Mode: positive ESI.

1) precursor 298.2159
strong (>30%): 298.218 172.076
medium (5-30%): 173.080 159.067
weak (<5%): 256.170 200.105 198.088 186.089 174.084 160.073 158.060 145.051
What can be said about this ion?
Assigned ions: 186.089 C12H12NO+, 172.076 C11H10NO+. Tentatively CCCCCCCCC=CCc1cc(=O)c2ccccc2[nH]1 or a related isomer (C20H27NO, [M+H]+). Likely class: Quinolines and derivatives. Confidence 0.52. Retention time: 221 s.
Chance of each structure for C20H27NO [M+H]+: 52% CCCCCCCCC=CCc1cc(=O)c2ccccc2[nH]1; 6% 2-[(E)-dec-1-enyl]-1-methylquinolin-4-one, CCCCCCCCC=Cc1cc(=O)c2ccccc2n1C; 4% 2-octyl-1-prop-1-enylquinolin-4-one, CC=Cn1c(CCCCCCCC)cc(=O)c2ccccc21; 38% other

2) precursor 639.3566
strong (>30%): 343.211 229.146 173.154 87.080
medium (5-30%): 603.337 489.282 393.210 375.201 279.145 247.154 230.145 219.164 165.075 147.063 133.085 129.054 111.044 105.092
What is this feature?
Main product ions: 229.146 C12H21O4+, 173.154 C10H21O2+. Tentatively CCC(C)C(O)C(=O)OC(C(=O)OC(C(=O)OC(C(=O)OCC(O)C(O)C(O)C(O)CO)C(C)CC)C(C)CC)C(C)CC or a related isomer (C30H54O14, [M+H]+). Likely class: Peptidomimetics. Confidence 0.57. Retention time: 211 s.
Chance of each structure for C30H54O14 [M+H]+: 43% CCC(C)C(O)C(=O)OC(C(=O)OC(C(=O)OC(C(=O)OCC(O)C(O)C(O)C(O)CO)C(C)CC)C(C)CC)C(C)CC; 57% other

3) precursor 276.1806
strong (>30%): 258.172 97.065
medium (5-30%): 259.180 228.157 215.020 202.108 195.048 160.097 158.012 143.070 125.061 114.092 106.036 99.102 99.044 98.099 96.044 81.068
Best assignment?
Peaks explained: 258.172 C13H24NO4+, 97.065 C6H9O+. Ion formula probably C13H26NO5+. Confidence 0.79. Retention time: 95 s.
Chance of each structure for C13H25NO5 [M+H]+: 8% CCC(C)(O)C(CO)NC(=O)C(C)=CC(O)C(C)O (in silico); 4% CC(=CCC(O)CN(CC(C)O)CC(C)O)C(=O)O; 4% COC(=O)CCCCCN1CC(O)C(O)C(O)C1C; 84% other

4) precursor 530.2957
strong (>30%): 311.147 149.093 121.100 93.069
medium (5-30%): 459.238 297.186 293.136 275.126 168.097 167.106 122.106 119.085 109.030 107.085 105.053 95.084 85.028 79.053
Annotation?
Peaks explained: 311.147 C16H23O6+, 121.100 C9H13+. Likely Cuniloside, CC(C)(O)C1CC=C(C(=O)OCC2OC(OC(=O)C3=CCC(C(C)(C)O)CC3)C(O)C(O)C2O)CC1 or a close isomer (C26H40O10, [M+NH4]+). Confidence 0.84. Retention time: 162 s.
Chance of each structure for C26H40O10 [M+NH4]+: 31% Cuniloside, CC(C)(O)C1CC=C(C(=O)OCC2OC(OC(=O)C3=CCC(C(C)(C)O)CC3)C(O)C(O)C2O)CC1; 17% C=CC(C)(O)CCC=C(C)C(=O)OC1OC(COC(=O)C2=CCC(C(C)(C)O)CC2)C(O)C(O)C1O; 52% other

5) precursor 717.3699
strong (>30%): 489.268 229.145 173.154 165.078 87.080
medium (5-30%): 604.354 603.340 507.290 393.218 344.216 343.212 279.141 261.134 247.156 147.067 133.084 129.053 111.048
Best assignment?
Fragment formulas: 489.268 C24H41O10+, 229.145 C12H21O4+, 173.154 C10H21O2+, 87.080 C5H11O+. Ion C35H57O15+, likely [M+H-2H2O]+ of C35H60O17; structure open. Confidence 0.76. Retention time: 211 s.

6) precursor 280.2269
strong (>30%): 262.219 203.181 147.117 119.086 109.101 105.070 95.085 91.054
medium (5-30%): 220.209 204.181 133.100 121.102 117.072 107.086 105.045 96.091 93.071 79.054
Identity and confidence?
Ion C17H30NO2+, likely [M+H]+ of C17H29NO2; structure open. Confidence 0.76. Retention time: 179 s.

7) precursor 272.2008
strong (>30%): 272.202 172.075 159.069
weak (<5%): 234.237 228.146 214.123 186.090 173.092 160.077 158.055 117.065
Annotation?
Assigned ions: 214.123 C14H16NO+, 172.075 C11H10NO+. Tentatively 2-Nonylquinolin-4(1h)-One, CCCCCCCCCc1cc(=O)c2ccccc2[nH]1 (C18H25NO, [M+H]+). Likely class: Quinolines and derivatives. Confidence 0.59. Retention time: 214 s.
Chance of each structure for C18H25NO [M+H]+: 59% 2-Nonylquinolin-4(1h)-One, CCCCCCCCCc1cc(=O)c2ccccc2[nH]1; 4% 3-methyl-2-octyl-1H-quinolin-4-one, CCCCCCCCc1[nH]c2ccccc2c(=O)c1C; 37% other

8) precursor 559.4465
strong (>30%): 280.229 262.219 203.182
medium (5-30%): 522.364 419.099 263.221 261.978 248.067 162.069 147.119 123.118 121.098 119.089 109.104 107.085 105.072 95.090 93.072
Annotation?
Peaks explained: 280.229 C17H30NO2+, 262.219 C17H28NO+, 123.118 C9H15+, 121.098 C4H13N2O2+. Ion formula probably C34H59N2O4+. Confidence 0.63. Retention time: 180 s.

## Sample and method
Acquired on: Maxis II HD Bruker q-TOF
Run type: standard
Material: 3-(3-methylbut-2-enyl)purin-6-amine
Title: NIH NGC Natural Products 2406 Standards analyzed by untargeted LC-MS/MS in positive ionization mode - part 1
